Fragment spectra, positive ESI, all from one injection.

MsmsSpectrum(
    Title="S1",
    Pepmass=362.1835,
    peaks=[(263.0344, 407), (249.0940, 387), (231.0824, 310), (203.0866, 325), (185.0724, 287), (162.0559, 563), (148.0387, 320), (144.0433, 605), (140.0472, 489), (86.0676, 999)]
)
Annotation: Not annotated. Retention 1.2 min.

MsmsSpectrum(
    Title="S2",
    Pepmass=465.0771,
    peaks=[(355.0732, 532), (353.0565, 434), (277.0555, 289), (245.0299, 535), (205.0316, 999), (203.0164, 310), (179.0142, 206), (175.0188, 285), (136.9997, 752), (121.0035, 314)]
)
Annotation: Formula candidates: C17H16F3N2O10+ 0.08. Retention 2.9 min.

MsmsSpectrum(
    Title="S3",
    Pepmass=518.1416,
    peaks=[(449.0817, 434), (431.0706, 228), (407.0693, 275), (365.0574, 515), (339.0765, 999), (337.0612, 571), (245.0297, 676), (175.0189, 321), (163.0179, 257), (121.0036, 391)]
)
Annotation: Reads as metal adduct ion. Retention 3.1 min.

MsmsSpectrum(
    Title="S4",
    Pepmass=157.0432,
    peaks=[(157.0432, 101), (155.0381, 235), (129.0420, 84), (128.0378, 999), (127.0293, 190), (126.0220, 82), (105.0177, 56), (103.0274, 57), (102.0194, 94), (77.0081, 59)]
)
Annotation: No annotation. Retention 2.9 min.

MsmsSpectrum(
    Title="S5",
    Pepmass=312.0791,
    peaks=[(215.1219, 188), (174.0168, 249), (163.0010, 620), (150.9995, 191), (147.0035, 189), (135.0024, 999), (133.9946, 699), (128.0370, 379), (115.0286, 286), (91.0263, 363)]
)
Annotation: Unknown. Retention 1.4 min.

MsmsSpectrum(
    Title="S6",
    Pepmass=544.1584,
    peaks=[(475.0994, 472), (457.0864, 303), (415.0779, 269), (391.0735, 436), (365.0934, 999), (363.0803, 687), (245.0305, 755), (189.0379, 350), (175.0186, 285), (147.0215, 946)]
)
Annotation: Formula candidates: C26H30N3O6S2+ 0.09. Retention 3.3 min.

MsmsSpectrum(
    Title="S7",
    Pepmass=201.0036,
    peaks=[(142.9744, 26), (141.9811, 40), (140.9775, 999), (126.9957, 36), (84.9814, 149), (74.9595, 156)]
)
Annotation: Reads as inorganic or metal-containing ion. Retention 2.4 min.

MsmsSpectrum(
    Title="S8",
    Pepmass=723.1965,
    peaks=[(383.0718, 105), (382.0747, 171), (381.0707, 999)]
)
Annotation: Formula candidates: C36H35O16+ 0.20. Retention 0.3 min.

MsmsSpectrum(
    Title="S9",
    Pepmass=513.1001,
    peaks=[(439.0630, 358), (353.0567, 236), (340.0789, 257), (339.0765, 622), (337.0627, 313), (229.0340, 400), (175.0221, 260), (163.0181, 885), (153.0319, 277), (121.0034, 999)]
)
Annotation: Formula candidates: C17H23N4NaO11P+ 0.16. Retention 3.3 min.

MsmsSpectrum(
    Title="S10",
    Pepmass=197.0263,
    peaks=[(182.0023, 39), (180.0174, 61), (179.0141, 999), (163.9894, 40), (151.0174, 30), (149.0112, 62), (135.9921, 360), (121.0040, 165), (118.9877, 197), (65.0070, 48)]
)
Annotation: Reads as calcium adduct ion (CaC5H14O3Cl+). Retention 2.1 min.

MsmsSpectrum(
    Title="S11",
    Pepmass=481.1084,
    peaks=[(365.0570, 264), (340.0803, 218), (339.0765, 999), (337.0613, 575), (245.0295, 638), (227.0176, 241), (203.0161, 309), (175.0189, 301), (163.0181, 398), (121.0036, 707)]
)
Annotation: Unknown. Retention 3.0 min.

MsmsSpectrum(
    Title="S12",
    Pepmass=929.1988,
    peaks=[(481.1082, 497, "C32H17O5+"), (450.0844, 248), (449.0815, 820), (431.0707, 262), (366.0603, 183), (365.0568, 999, "C9H17O15+"), (339.0771, 624, "C8H19O14+"), (337.0619, 218, "C8H17O14+"), (245.0297, 178, "C9H9O8+"), (175.0191, 184)]
)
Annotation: Tentative composition C42H41O24+. Retention 3.3 min.

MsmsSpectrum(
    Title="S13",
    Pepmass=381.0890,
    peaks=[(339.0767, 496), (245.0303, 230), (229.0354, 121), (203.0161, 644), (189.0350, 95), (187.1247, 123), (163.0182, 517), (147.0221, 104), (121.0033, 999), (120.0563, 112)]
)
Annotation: Mass differences fit C2H2O to 339.0767. Formula candidates: C18H16F3N2O2S+ 0.71. The first would be C18H15F3N2O2S as [M+H]+. Assuming C18H16F3N2O2S+: peaks explained: 339.0767 C16H14F3N2OS+, 203.0161 C11H7O2S+, 189.0350 C11H6FO2+. Retention 2.9 min.

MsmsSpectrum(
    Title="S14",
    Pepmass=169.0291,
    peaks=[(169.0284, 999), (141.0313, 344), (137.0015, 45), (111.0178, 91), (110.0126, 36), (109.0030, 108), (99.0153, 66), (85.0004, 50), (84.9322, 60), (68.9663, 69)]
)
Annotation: Mass differences fit CH4O to 137.0015. Retention 2.0 min.

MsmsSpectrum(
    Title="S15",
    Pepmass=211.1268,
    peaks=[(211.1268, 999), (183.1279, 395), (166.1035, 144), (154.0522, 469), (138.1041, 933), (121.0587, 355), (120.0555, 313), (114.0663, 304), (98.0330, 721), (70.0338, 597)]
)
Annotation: No annotation. Retention 2.7 min.

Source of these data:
Species named by the depositors: Several mushrooms species
Mass spectrometer: impact HD
Study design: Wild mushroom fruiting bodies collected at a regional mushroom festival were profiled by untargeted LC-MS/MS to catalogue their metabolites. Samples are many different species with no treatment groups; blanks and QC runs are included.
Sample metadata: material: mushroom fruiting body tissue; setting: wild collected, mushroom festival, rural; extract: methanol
Data set: Mount Pisgah Mushrooms 2019 Samples
